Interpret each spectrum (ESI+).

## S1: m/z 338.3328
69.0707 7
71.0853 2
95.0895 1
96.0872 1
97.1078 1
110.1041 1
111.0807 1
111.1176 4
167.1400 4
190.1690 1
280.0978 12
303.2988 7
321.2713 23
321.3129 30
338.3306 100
Low-mass fragments fit 111.1176 C8H15+, 71.0853 C5H11+, 69.0707 C5H9+. It comes off at 234 s.

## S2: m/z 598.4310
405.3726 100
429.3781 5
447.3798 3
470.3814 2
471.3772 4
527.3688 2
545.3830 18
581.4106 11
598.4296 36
C33H60NO8+; most likely C33H56O8 as [M+NH4]+. No structure assigned. A better scan would help confirm this. It comes off at 235 s.
Peaks: 598.4296 C33H60NO8+ precursor | 545.3830 C33H53O6+ | 405.3726 C27H49O2+
Chance of each structure for C33H56O8 [M+NH4]+: CCCCCCCCCCCCCCCCCCCCCc1cc(O)cc(OC2OC(C(=O)O)C(O)C(O)C2O)c1 (in silico): 17% | not listed: 83%

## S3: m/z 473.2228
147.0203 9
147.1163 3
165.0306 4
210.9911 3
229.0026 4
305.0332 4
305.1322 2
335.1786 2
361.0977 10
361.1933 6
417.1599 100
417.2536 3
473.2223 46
Losses from the precursor: C4H8 to 417.1599. Tentative formulas, best first: C23H39O6P2+ (score 0.10, explains 96%). It comes off at 280 s.

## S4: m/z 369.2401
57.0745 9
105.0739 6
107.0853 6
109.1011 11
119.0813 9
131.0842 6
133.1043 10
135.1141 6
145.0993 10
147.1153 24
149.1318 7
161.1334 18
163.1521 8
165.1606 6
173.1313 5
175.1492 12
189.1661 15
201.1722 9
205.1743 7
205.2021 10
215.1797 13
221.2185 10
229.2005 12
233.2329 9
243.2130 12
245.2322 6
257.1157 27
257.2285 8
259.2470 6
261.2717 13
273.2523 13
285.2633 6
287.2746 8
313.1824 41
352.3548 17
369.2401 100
Tentative composition C22H34NaO3+. It comes off at 306 s.

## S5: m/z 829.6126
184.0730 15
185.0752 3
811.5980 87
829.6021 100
Tentative composition C46H87NO9P+. The selected precursor is its M+1 isotope peak. It comes off at 304 s.

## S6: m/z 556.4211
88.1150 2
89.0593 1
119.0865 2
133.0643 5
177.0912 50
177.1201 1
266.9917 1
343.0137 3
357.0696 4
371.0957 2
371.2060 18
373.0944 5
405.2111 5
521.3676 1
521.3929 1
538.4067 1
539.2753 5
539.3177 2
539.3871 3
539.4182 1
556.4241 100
Tentative formulas, best first: C31H58NO7+ (score 0.84, explains 48%). If right, neutral C31H57NO7, [M+H]+. Assuming C31H58NO7+: assigned ions: 371.2060 C19H31O7+, 177.0912 C11H13O2+, 133.0643 C9H9O+, 119.0865 C9H11+. It comes off at 219 s.

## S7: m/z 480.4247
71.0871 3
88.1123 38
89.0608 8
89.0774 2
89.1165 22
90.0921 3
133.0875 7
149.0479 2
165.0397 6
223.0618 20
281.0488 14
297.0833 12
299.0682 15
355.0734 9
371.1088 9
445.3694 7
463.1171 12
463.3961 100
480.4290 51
Tentative composition C26H58NO6+. It comes off at 216 s.

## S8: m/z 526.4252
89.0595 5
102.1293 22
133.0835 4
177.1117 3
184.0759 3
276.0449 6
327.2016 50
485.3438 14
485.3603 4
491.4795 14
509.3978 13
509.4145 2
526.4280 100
Composition C34H56NO3+; not identified further. It comes off at 307 s.

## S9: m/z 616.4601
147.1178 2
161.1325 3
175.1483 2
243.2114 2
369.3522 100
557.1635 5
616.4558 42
Tentative composition C37H62NO6+. It comes off at 250 s.
Peaks: 616.4558 C37H62NO6+ precursor | 369.3522 C27H45+
Chance of each structure for C37H58O6 [M+NH4]+: CC(=O)OCC1OC(OC2CCC3(C)C(=CCC4C3CCC3(C)C(C(C)CCCC(C)C)CCC43)C2)C=CC1OC(C)=O: 46% | C=C(C)C(=O)OCCOC(=O)CCC(=O)OC1CCC2(C)C(=CCC3C2CCC2(C)C(C(C)CCCC(C)C)CCC32)C1: 5% | not listed: 49%

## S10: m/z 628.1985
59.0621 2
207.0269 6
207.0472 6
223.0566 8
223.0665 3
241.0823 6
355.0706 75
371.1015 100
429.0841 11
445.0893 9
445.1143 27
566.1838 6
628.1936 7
Reads as siloxane background ion. It comes off at 217 s.

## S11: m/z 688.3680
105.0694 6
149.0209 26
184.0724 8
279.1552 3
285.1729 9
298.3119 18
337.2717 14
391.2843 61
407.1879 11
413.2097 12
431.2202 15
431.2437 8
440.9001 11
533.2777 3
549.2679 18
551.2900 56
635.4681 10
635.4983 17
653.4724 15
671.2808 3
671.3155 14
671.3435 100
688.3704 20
Losses from the precursor: NH3 to 671.3435. Low-mass fragments fit 105.0694 C8H9+. Tentative formulas, best first: C32H59NNaO11S+ (score 0.21, explains 76%). It comes off at 225 s.

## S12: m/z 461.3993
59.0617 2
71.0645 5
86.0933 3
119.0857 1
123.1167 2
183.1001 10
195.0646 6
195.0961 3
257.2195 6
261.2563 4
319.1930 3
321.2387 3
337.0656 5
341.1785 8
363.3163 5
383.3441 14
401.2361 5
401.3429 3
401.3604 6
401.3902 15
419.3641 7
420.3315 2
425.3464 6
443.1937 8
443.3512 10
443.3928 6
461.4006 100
Tentative composition C30H53O3+. It comes off at 250 s.

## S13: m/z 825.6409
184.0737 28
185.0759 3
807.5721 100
Tentative composition C47H88N2O7P+. The selected precursor is its M+2 isotope peak. It comes off at 286 s.

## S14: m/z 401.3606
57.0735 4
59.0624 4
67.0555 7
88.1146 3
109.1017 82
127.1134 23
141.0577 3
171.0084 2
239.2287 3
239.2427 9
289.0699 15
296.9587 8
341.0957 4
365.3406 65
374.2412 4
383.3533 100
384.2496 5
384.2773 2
Losses from the precursor: 2 H2O to 365.3406. Tentative formulas, best first: C24H49O4+ (score 0.92, explains 44%). If right, neutral C24H48O4, [M+H]+. Assuming C24H49O4+: assigned ions: 383.3533 C24H47O3+, 365.3406 C24H45O2+, 109.1017 C8H13+. It comes off at 219 s.

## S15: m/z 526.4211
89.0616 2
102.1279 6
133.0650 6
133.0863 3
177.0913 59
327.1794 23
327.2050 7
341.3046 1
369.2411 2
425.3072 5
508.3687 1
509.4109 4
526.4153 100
Low-mass fragments fit 102.1279 C6H16N+. Tentative formulas, best first: C29H56N3O5+ (score 0.13, explains 75%). It comes off at 258 s.

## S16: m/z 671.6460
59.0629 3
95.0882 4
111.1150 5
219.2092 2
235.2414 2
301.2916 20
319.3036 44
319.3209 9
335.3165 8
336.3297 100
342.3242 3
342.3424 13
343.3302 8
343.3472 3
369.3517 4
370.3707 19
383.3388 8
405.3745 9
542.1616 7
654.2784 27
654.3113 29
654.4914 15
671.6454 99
Tentative composition C44H83N2O2+. This ion alone may not settle the call. It comes off at 235 s.

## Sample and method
Organism or sample type: Rattus norvegicus
Genotype: low capacity runner
Material: plasma
Feeding state: Fast
Treatment: caloric restriction 40%
Time: 52 weeks of diet
Method: reversed phase LC-QTOF
Title: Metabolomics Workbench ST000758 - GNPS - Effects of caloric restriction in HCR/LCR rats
